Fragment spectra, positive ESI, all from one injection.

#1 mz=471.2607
129.1023 487 C6H13N2O+
198.0915 266 C13H12NO+
229.1548 251 C11H21N2O3+
259.1806 256 C16H23N2O+
297.1602 186 C18H21N2O2+
315.1702 656 C18H23N2O3+
343.1656 132 C19H23N2O4+
427.2706 143 C24H35N4O3+
443.2655 255 C24H35N4O4+
471.2603 999 precursor
Tentative composition C25H35N4O5+. tR 3.4 min.
Candidates for C25H34N4O5 [M+H]+, with the chance of each: CCOc1ccc2c(c1)c(=O)n(CC1CCC(C(=O)N3CCN(C(C)=O)CC3)CC1)c(=O)n2C, p=13%; other, p=87%

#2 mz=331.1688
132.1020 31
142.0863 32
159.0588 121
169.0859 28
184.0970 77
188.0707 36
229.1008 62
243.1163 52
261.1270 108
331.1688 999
Fragments with one fitting formula: 132.1020 C6H14NO2+. Tentative formulas, best first: C15H27N2O4S+, score 0.31. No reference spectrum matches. tR 3.4 min.

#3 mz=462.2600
120.0809 92
131.1180 108 C6H15N2O+
268.1333 538 C17H18NO2+
285.1599 181 C17H21N2O2+
286.1438 125 C17H20NO3+
296.1282 142
314.1388 999 C18H20NO4+
315.1421 140
331.1654 744 C18H23N2O4+
332.1688 101
Tentative composition C24H36N3O6+. tR 3.4 min.

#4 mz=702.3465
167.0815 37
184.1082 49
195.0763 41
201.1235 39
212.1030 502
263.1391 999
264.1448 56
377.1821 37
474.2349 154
No confident formula. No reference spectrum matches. tR 3.5 min.

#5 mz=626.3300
110.0713 88 C5H8N3+
156.0769 293 C6H10N3O2+
225.1235 324 C11H17N2O3+
273.1234 75 C15H17N2O3+
344.1971 117 C19H26N3O3+
372.1920 271
443.2657 194 C24H35N4O4+
471.2606 999 C25H35N4O5+
472.2639 179
626.3300 850 precursor
Tentative composition C31H44N7O7+. tR 3.5 min.

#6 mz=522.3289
120.0808 999
121.0841 53
229.1548 335 C11H21N2O3+
277.1548 600 C15H21N2O3+
278.1584 52
376.2233 566 C20H30N3O4+
377.2267 73
487.2918 333 C26H39N4O5+
488.2953 62
505.3021 89 C26H41N4O6+
C26H44N5O6+; most likely C26H43N5O6 as [M+H]+. No structure assigned. tR 3.5 min.

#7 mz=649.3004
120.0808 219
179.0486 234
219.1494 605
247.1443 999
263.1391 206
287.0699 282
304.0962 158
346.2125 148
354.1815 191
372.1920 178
No confident formula. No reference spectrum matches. tR 3.6 min.

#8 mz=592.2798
120.0809 307
219.1493 656 C13H19N2O+
247.0748 335
247.1443 999 C14H19N2O2+
302.1499 186
331.1111 159 C17H19N2O3S+
346.1433 157 C14H24N3O5S+
354.1814 187
359.1061 226 C18H19N2O4S+
372.1917 225
C28H42N5O7S+; most likely C28H41N5O7S as [M+H]+. No structure assigned. tR 3.6 min.

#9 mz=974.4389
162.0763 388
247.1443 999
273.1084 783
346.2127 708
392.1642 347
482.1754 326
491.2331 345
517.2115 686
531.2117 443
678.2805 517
No confident formula. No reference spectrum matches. tR 3.6 min.

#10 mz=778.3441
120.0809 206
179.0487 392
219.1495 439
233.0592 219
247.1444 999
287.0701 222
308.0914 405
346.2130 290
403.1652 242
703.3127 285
Mass differences fit C2H5NO2 to 703.3127. No confident formula. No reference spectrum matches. tR 3.7 min.

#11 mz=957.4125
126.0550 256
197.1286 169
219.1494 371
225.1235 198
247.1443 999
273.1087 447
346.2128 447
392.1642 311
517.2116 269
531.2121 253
Fragments with one fitting formula: 126.0550 C6H8NO2+. No confident formula. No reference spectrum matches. tR 3.7 min.

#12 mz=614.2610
120.0809 17
129.1023 20 C6H13N2O+
493.2427 372
494.2458 57
525.2164 40
527.2309 87
552.2629 17 C27H39N5NaO4S+
553.2458 126 C27H38N4NaO5S+
569.2413 77 C27H38N4NaO6S+
614.2625 999 precursor
Tentative composition C28H41N5NaO7S+. tR 3.7 min.

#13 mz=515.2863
120.0808 55
199.1806 469 C11H23N2O+
225.1023 102 C14H13N2O+
227.1183 96 C14H15N2O+
227.1756 55 C12H23N2O2+
271.1079 999 C15H15N2O3+
272.1115 89
273.1234 54 C15H17N2O3+
289.1185 483 C15H17N2O4+
290.1222 53
Tentative composition C27H39N4O6+. This ion alone may not settle the call. tR 3.8 min.

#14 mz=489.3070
120.0808 401
213.1599 61 C11H21N2O2+
219.1494 999 C13H19N2O+
220.1530 83
233.1651 57 C14H21N2O+
243.1706 860 C12H23N2O3+
244.1742 66
247.1443 775 C14H19N2O2+
248.1480 80
261.1599 53 C15H21N2O2+
Tentative composition C26H41N4O5+. tR 3.8 min.

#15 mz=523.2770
120.0808 999
131.1179 239 C6H15N2O+
219.1494 932 C13H19N2O+
229.1548 416 C11H21N2O3+
247.1444 517 C14H19N2O2+
277.1547 378 C15H21N2O3+
280.0815 252 C13H14NO6+
376.2233 335 C20H30N3O4+
393.1657 343 C19H25N2O7+
487.2872 342
C25H39N4O8+; most likely C25H38N4O8 as [M+H]+. No structure assigned. tR 3.8 min.

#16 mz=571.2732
120.0809 45
201.1234 41 C9H17N2O3+
219.1495 50 C13H19N2O+
229.1184 81 C10H17N2O4+
229.1548 235 C11H21N2O3+
230.1585 54
247.1444 60
429.2476 76
469.2427 68
571.2744 999 precursor
C27H40N4NaO8+; most likely C27H40N4O8 as [M+Na]+. No structure assigned. This ion alone may not settle the call. tR 3.9 min.

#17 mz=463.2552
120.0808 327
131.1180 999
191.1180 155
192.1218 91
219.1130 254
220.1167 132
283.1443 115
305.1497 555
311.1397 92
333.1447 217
Fragments with one fitting formula: 131.1180 C6H15N2O+. Tentative formulas, best first: C23H35N4O6+, score 0.10. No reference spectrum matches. tR 3.9 min.

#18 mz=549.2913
120.0808 757
233.1650 999 C14H21N2O+
243.1130 255 C14H15N2O2+
243.1704 321 C12H23N2O3+
261.1599 518 C15H21N2O2+
271.1438 455 C16H19N2O2+
273.1237 217 C15H17N2O3+
277.1550 217 C15H21N2O3+
279.1339 258 C14H19N2O4+
515.2872 352
C27H41N4O8+; most likely C27H40N4O8 as [M+H]+. No structure assigned. tR 3.9 min.

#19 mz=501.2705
120.0808 154
212.1069 168 C14H14NO+
219.1494 118 C13H19N2O+
227.1179 130 C14H15N2O+
240.1021 177 C15H14NO2+
245.1286 999 C14H17N2O2+
247.1446 119 C14H19N2O2+
255.1127 163 C15H15N2O2+
257.1284 141 C15H17N2O2+
273.1235 417 C15H17N2O3+
Tentative composition C26H37N4O6+. This ion alone may not settle the call. tR 3.9 min.

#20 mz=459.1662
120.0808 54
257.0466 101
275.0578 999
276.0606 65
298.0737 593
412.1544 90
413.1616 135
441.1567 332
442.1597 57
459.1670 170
Mass differences fit H2O to 441.1567, CH2O2 to 413.1616. Tentative formulas, best first: C25H23N4O5+, score 0.56. Top candidate: [M+H]+ of C25H22N4O5. If C25H23N4O5+: assigned ions: 441.1567 C25H21N4O4+, 413.1616 C24H21N4O3+. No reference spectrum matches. tR 3.9 min.

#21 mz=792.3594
179.0486 374
219.1494 369 C13H19N2O+
233.0592 194
247.1443 999 C14H19N2O2+
287.0699 168
308.0913 508
360.2284 268 C20H30N3O3+
372.1923 190
417.1805 171
717.3286 277 C34H49N6O9S+
Tentative composition C36H54N7O11S+. A better scan would help confirm this. tR 3.9 min.

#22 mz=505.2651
120.0808 574
171.1493 222 C9H19N2O+
219.1494 999 C13H19N2O+
243.1131 211 C14H15N2O2+
247.1443 526 C14H19N2O2+
289.1186 215 C15H17N2O4+
330.1812 168 C18H24N3O3+
341.1502 127 C19H21N2O4+
360.1923 111 C19H26N3O4+
388.1868 171 C20H26N3O5+
Tentative composition C25H37N4O7+. tR 4.0 min.

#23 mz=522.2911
120.0809 376
171.1493 195 C9H19N2O+
219.1494 999 C13H19N2O+
243.1131 203 C14H15N2O2+
247.1443 808 C14H19N2O2+
259.1291 158 C11H19N2O5+
289.1183 323 C15H17N2O4+
330.1814 183 C18H24N3O3+
341.1499 195
388.1870 328 C20H26N3O5+
Tentative composition C25H40N5O7+. tR 4.0 min.

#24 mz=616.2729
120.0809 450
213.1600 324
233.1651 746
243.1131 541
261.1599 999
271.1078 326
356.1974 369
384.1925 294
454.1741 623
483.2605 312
No confident formula. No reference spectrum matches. tR 4.0 min.

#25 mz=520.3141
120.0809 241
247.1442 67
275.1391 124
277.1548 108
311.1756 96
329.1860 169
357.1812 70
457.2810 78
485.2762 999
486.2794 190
Mass differences fit H2O + NH3 to 485.2762. No confident formula. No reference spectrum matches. tR 4.0 min.

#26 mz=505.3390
120.0809 476
146.0601 151 C9H8NO+
219.1494 267 C13H19N2O+
233.1650 959 C14H21N2O+
235.1443 159 C13H19N2O2+
245.1862 439 C12H25N2O3+
261.1599 999 C15H21N2O2+
263.1390 185 C14H19N2O3+
325.1548 366
326.1583 188 C14H22N4O5+•
Tentative composition C27H45N4O5+. tR 4.0 min.

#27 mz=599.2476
120.0808 659
185.1650 290 C10H21N2O+
213.1597 324 C11H21N2O2+
233.1650 999 C14H21N2O+
243.1130 561 C14H15N2O2+
261.1599 765
339.0953 253
402.2024 278
454.1742 515
484.2921 366
Tentative composition C31H36N4NaO7+. This ion alone may not settle the call. tR 4.0 min.

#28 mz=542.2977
302.1497 28 C16H20N3O3+
367.2343 27 C18H31N4O4+
401.2188 36 C21H29N4O4+
415.2342 83 C22H31N4O4+
496.2927 35 C27H38N5O4+
514.3028 638 C27H40N5O5+
515.3056 108
524.2870 200 C28H38N5O5+
525.2896 37
542.2978 999 precursor
C28H40N5O6+; most likely C28H39N5O6 as [M+H]+. No structure assigned. Likely class: Carboxylic acids and derivatives. tR 4.0 min.

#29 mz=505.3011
120.0808 614
233.1650 999 C14H21N2O+
261.1599 796 C15H21N2O2+
314.1865 352 C18H24N3O2+
325.1550 450
342.1815 380 C19H24N3O3+
356.1971 302 C20H26N3O3+
413.2549 348 C23H33N4O3+
441.2499 484 C24H33N4O4+
442.2532 308
C26H41N4O6+; most likely C26H40N4O6 as [M+H]+. No structure assigned. tR 4.1 min.

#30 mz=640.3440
120.0809 116
156.0770 226 C6H10N3O2+
219.1494 129 C13H19N2O+
225.1236 228 C11H17N2O3+
239.1392 129 C12H19N2O3+
372.1924 177
457.2808 156 C25H37N4O4+
485.2764 999 C26H37N4O5+
486.2792 175
640.3462 562 precursor
C32H46N7O7+; most likely C32H45N7O7 as [M+H]+. No structure assigned. tR 4.1 min.

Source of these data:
Organism or sample type: Streptomyces sp.
Acquired on: Q Exactive
Time: 14 days
Method: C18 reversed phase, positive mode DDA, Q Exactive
Extract: methanol
Medium: ISP-2 agar
Material: culture extract
Dataset: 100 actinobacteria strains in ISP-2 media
